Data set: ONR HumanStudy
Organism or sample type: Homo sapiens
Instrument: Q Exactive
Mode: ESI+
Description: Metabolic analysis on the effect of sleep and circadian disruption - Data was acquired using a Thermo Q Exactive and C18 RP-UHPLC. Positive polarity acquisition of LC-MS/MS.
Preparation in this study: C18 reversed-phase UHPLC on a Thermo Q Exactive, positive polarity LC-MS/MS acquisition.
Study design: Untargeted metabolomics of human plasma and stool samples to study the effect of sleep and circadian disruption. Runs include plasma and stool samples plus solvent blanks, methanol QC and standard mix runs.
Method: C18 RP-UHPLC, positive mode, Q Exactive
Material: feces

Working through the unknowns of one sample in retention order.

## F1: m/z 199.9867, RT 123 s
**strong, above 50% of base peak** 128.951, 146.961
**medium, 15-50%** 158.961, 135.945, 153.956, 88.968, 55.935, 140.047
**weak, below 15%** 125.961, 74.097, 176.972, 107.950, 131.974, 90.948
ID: Reads as inorganic or metal-containing ion. (p = 0.80)

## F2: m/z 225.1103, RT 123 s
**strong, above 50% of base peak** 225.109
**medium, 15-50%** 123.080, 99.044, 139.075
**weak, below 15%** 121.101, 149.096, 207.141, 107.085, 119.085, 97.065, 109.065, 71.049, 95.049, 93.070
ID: Best ion formula, uncertain: C12H17O4+. The call may need more than this one scan. (p = 0.58).
Assigned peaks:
71.049 = C4H7O+
93.070 = C7H9+
95.049 = C6H7O+
97.065 = C6H9O+
99.044 = C5H7O2+
107.085 = C8H11+
109.065 = C7H9O+
119.085 = C9H11+
121.101 = C9H13+
139.075 = C8H11O2+ (C4H6O2 lost)
149.096 = C10H13O+ (C2H4O3 lost)
225.109 = C12H17O4+ precursor

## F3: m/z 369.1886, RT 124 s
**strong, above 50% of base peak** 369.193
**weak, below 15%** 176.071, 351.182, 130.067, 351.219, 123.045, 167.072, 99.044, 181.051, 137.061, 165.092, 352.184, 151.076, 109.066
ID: No confident match or formula.

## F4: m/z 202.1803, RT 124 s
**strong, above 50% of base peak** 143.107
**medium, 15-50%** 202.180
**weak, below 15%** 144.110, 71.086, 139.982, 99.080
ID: Tentatively Hexanoylcholine, CCCCCC(=O)OCC[N+](C)(C)C (C11H24NO2, [M]+). (p = 0.51).
Assigned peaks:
143.107 = C8H15O2+ (C3H9N lost)
202.180 = C11H24NO2+ precursor
Candidates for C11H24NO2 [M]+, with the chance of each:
Hexanoylcholine, CCCCCC(=O)OCC[N+](C)(C)C: 51%
something else: 49%

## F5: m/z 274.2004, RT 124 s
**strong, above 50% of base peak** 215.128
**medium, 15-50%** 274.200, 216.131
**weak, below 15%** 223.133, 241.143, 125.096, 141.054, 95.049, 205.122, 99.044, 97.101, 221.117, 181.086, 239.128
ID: Ion C14H28NO4+, likely [M]+ of C14H28NO4; structure open. (p = 0.82).
Assigned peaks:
95.049 = C6H7O+
97.101 = C7H13+
99.044 = C5H7O2+
141.054 = C7H9O3+
215.128 = C11H19O4+ (C3H9N lost)
274.200 = C14H28NO4+ precursor
Candidates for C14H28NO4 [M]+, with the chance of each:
2-(8-carboxyoctanoyloxy)ethyl-trimethylazanium, C[N+](C)(C)CCOC(=O)CCCCCCCC(=O)O (in silico): 11%
something else: 89%

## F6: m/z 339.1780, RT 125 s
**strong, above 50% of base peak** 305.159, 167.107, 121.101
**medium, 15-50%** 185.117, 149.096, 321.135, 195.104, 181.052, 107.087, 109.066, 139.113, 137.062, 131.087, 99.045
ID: Best ion formula, uncertain: C18H27O6+. The call may need more than this one scan. (p = 0.54).
Assigned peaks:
99.045 = C5H7O2+
107.087 = C8H11+
109.066 = C7H9O+
121.101 = C9H13+
139.113 = C9H15O+
149.096 = C10H13O+
167.107 = C10H15O2+
185.117 = C10H17O3+
Candidates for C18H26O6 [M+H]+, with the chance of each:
bis(3-hydroxy-2,2-dimethylpropyl) benzene-1,4-dicarboxylate, CC(C)(CO)COC(=O)c1ccc(C(=O)OCC(C)(C)CO)cc1: 8%
bis(5-hydroxypentyl) benzene-1,4-dicarboxylate, O=C(OCCCCCO)c1ccc(C(=O)OCCCCCO)cc1: 5%
something else: 87%

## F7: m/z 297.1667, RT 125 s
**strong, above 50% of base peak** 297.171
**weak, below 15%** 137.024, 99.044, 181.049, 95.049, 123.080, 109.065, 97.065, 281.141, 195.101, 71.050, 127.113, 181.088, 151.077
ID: Fragments with one fitting formula: 127.113 C8H15O+. Formula candidates: C16H25O5+ 0.14.

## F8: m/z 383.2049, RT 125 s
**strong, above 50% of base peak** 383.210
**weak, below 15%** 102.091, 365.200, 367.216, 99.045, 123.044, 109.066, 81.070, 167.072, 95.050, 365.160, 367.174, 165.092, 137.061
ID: Fragments with one fitting formula: 81.070 C6H9+.

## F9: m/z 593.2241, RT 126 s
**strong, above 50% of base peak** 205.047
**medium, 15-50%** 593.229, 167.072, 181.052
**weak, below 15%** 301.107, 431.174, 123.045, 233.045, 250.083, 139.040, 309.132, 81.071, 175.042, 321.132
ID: Best ion formula, uncertain: C27H38NaO13+. A better scan would help confirm this. (p = 0.67).
Assigned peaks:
81.071 = C6H9+
123.045 = C7H7O2+
139.040 = C7H7O3+
233.045 = C12H9O5+

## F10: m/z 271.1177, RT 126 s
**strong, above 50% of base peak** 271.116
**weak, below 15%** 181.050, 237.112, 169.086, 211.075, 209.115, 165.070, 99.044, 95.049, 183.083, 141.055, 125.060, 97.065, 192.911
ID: Best ion formula, uncertain: C11H20NaO6+. This ion alone may not settle the call. (p = 0.82).
Assigned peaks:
95.049 = C6H7O+
97.065 = C6H9O+
99.044 = C5H7O2+
125.060 = C7H9O2+
141.055 = C7H9O3+
169.086 = C9H13O3+
209.115 = C10H18NaO3+ (CH2O3 lost)
271.116 = C11H20NaO6+ precursor

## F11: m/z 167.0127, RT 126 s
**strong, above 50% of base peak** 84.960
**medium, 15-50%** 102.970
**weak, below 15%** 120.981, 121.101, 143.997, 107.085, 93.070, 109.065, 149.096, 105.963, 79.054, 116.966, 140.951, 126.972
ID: Reads as inorganic or metal-containing ion. (p = 0.80)

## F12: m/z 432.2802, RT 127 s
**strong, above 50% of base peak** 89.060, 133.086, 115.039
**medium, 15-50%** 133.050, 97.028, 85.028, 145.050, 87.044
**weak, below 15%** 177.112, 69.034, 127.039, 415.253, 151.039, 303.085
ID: Tentatively Nonaethylene glycol, OCCOCCOCCOCCOCCOCCOCCOCCOCCO (C18H38O10, [M+NH4]+). Class: Organooxygen compounds. (p = 0.68).
Assigned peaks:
69.034 = C4H5O+
85.028 = C4H5O2+
87.044 = C4H7O2+
89.060 = C4H9O2+
97.028 = C5H5O2+
115.039 = C5H7O3+
127.039 = C6H7O3+
133.050 = C5H9O4+
133.086 = C6H13O3+
145.050 = C6H9O4+
151.039 = C8H7O3+
177.112 = C8H17O4+
415.253 = C18H39O10+ (NH3 lost)
Candidates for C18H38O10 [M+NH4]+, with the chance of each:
Nonaethylene glycol, OCCOCCOCCOCCOCCOCCOCCOCCOCCO: 68%
something else: 32%

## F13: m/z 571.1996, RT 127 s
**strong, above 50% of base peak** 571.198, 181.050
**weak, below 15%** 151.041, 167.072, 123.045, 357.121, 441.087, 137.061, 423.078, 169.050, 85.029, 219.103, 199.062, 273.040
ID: Best ion formula, uncertain: C26H35O14+. (p = 0.54).
Assigned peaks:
85.029 = C4H5O2+
123.045 = C7H7O2+
137.061 = C8H9O2+
167.072 = C9H11O3+
169.050 = C8H9O4+
181.050 = C9H9O4+
219.103 = C13H15O3+
273.040 = C14H9O6+
357.121 = C16H21O9+
423.078 = C15H19O14+
571.198 = C26H35O14+ precursor

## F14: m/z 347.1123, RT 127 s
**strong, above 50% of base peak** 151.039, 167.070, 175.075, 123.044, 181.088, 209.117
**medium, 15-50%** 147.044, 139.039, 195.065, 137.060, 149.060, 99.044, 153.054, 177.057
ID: Ion C18H19O7+, likely [M+H]+ of C18H18O7; structure open. (p = 0.71).
Assigned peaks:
99.044 = C5H7O2+
123.044 = C7H7O2+
137.060 = C8H9O2+
139.039 = C7H7O3+
147.044 = C9H7O2+
149.060 = C9H9O2+
151.039 = C8H7O3+
153.054 = C8H9O3+
167.070 = C9H11O3+
175.075 = C11H11O2+
195.065 = C10H11O4+

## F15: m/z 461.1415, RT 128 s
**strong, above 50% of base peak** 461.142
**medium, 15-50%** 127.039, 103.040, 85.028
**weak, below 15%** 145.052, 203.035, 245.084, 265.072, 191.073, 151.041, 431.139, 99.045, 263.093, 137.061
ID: Best ion formula, uncertain: C21H26NaO10+. The call may need more than this one scan. (p = 0.52).
Assigned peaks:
85.028 = C4H5O2+
99.045 = C5H7O2+
103.040 = C4H7O3+
127.039 = C6H7O3+
137.061 = C8H9O2+
203.035 = C11H7O4+
263.093 = C14H15O5+
265.072 = C13H13O6+
461.142 = C21H26NaO10+ precursor

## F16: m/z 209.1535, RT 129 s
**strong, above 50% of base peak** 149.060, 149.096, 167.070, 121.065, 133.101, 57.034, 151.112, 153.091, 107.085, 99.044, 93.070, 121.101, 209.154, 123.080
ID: The ion is C13H21O2+. (p = 1.00).
Assigned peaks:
57.034 = C3H5O+
93.070 = C7H9+
99.044 = C5H7O2+
107.085 = C8H11+
121.065 = C8H9O+ (C5H12O lost)
121.101 = C9H13+ (C4H8O2 lost)
133.101 = C10H13+ (C3H8O2 lost)
149.096 = C10H13O+ (C3H8O lost)
151.112 = C10H15O+ (C3H6O lost)
153.091 = C9H13O2+ (C4H8 lost)
209.154 = C13H21O2+ precursor

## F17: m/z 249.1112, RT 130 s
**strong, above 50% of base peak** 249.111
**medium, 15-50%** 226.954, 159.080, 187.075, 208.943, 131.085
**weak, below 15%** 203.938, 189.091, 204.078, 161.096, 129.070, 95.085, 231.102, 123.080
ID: The ion is C14H17O4+. (p = 0.99).
Assigned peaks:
95.085 = C7H11+
129.070 = C10H9+
131.085 = C10H11+
159.080 = C11H11O+ (C3H6O3 lost)
161.096 = C11H13O+ (C3H4O3 lost)
187.075 = C12H11O2+ (C2H6O2 lost)
189.091 = C12H13O2+ (C2H4O2 lost)
231.102 = C14H15O3+ (H2O lost)
249.111 = C14H17O4+ precursor

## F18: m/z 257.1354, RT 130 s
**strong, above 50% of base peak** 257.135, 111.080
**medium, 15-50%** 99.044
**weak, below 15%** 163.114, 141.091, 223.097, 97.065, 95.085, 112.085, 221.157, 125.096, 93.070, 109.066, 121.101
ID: Ion C11H22NaO5+, likely [M+Na]+ of C11H22O5; structure open. This ion alone may not settle the call. (p = 0.85).
Assigned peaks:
93.070 = C7H9+
95.085 = C7H11+
97.065 = C6H9O+
99.044 = C5H7O2+
109.066 = C7H9O+
111.080 = C7H11O+
121.101 = C9H13+
141.091 = C8H13O2+
257.135 = C11H22NaO5+ precursor

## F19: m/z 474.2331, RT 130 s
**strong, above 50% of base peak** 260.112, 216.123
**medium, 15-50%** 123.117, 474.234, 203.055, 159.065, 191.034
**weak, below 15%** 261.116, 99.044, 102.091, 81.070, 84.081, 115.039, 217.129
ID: Best ion formula, uncertain: C22H36NO10+. (p = 0.70).
Assigned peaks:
81.070 = C6H9+
84.081 = C5H10N+
99.044 = C5H7O2+
102.091 = C5H12NO+
115.039 = C5H7O3+
123.117 = C9H15+
159.065 = C7H11O4+
191.034 = C10H7O4+
203.055 = C8H11O6+
216.123 = C10H18NO4+
260.112 = C11H18NO6+
474.234 = C22H36NO10+ precursor

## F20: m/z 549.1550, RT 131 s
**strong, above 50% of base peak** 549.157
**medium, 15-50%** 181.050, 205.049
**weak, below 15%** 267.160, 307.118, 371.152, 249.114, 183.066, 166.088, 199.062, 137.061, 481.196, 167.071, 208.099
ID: Best ion formula, uncertain: C24H30NaO13+. This ion alone may not settle the call. (p = 0.60).
Assigned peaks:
137.061 = C8H9O2+
167.071 = C9H11O3+
181.050 = C9H9O4+
183.066 = C9H11O4+
199.062 = C9H11O5+
205.049 = C11H9O4+
249.114 = C14H17O4+
267.160 = C15H23O4+
549.157 = C24H30NaO13+ precursor

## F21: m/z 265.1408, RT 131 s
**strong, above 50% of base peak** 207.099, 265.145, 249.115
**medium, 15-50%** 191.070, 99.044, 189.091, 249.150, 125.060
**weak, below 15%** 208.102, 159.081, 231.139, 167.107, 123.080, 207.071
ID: Best ion formula, uncertain: C15H21O4+. A better scan would help confirm this.

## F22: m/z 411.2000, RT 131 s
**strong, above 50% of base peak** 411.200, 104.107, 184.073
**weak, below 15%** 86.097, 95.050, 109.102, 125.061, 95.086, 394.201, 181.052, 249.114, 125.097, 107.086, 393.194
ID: Fragments with one fitting formula: 104.107 C5H14NO+, 86.097 C5H12N+. Often a marker: 104.107 (choline); isomers are possible.

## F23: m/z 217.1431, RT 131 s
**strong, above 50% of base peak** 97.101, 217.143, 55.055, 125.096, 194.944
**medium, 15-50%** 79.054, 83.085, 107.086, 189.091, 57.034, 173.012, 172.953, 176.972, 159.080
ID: Tentatively the lipid MG 8:0;O (C11H22O5, [M+H-H2O]+). (p = 0.74).
Assigned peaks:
55.055 = C4H7+
57.034 = C3H5O+
79.054 = C6H7+
83.085 = C6H11+
97.101 = C7H13+
107.086 = C8H11+
217.143 = C11H21O4+ precursor

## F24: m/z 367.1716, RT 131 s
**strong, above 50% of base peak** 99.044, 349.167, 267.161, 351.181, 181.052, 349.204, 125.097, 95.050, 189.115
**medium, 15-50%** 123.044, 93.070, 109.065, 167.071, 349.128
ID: Fragments with one fitting formula: 93.070 C7H9+. Formula candidates: C19H27O7+ 0.12.

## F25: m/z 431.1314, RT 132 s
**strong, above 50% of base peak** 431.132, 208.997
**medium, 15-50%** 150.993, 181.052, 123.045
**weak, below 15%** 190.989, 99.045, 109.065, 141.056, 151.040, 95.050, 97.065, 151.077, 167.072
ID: No annotation.

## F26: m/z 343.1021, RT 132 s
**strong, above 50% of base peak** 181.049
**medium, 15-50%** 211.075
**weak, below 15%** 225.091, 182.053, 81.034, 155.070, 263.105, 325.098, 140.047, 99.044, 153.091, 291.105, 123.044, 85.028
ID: [M+H-H2O]+ of C15H20O10; a weak lead is COc1cc(C(=O)OCC2OC(O)C(O)C(O)C2O)cc(OC)c1O or something close to it. (p = 0.51).
Assigned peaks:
81.034 = C5H5O+
85.028 = C4H5O2+
99.044 = C5H7O2+
123.044 = C7H7O2+
153.091 = C9H13O2+
155.070 = C8H11O3+
181.049 = C9H9O4+
211.075 = C14H11O2+
Candidates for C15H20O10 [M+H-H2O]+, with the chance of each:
COc1cc(C(=O)OCC2OC(O)C(O)C(O)C2O)cc(OC)c1O: 24%
Benzoic acid + 1O, 2MeO, O-Hex, COc1cc(C(=O)OC2OC(CO)C(O)C(O)C2O)cc(OC)c1O: 6%
something else: 70%

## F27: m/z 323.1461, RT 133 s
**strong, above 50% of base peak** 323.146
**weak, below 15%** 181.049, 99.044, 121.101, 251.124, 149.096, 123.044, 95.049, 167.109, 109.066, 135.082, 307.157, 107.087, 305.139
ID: Best ion formula, uncertain: C15H24NaO6+. A better scan would help confirm this. (p = 0.75).
Assigned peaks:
95.049 = C6H7O+
99.044 = C5H7O2+
107.087 = C8H11+
109.066 = C7H9O+
121.101 = C9H13+
123.044 = C7H7O2+
135.082 = C9H11O+
149.096 = C10H13O+
181.049 = C9H9O4+
251.124 = C12H20NaO4+ (C3H4O2 lost)
305.139 = C15H22NaO5+ (H2O lost)
323.146 = C15H24NaO6+ precursor

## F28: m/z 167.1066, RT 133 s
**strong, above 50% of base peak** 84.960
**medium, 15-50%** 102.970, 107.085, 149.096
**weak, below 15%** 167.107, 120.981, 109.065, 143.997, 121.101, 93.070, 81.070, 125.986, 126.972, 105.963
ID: Ion C10H15O2+, likely [M+H]+ of C10H14O2; structure open. Some main peaks are unassigned, so the spectrum may be mixed.

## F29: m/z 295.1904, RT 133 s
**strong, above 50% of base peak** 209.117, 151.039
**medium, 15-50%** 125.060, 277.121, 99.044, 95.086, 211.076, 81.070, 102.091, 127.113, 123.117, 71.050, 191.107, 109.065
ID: Best ion formula, uncertain: C17H27O4+. (p = 0.81).
Assigned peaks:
71.050 = C4H7O+
81.070 = C6H9+
95.086 = C7H11+
99.044 = C5H7O2+
109.065 = C7H9O+
123.117 = C9H15+
125.060 = C7H9O2+
127.113 = C8H15O+
151.039 = C8H7O3+
191.107 = C12H15O2+
209.117 = C12H17O3+ (C5H10O lost)
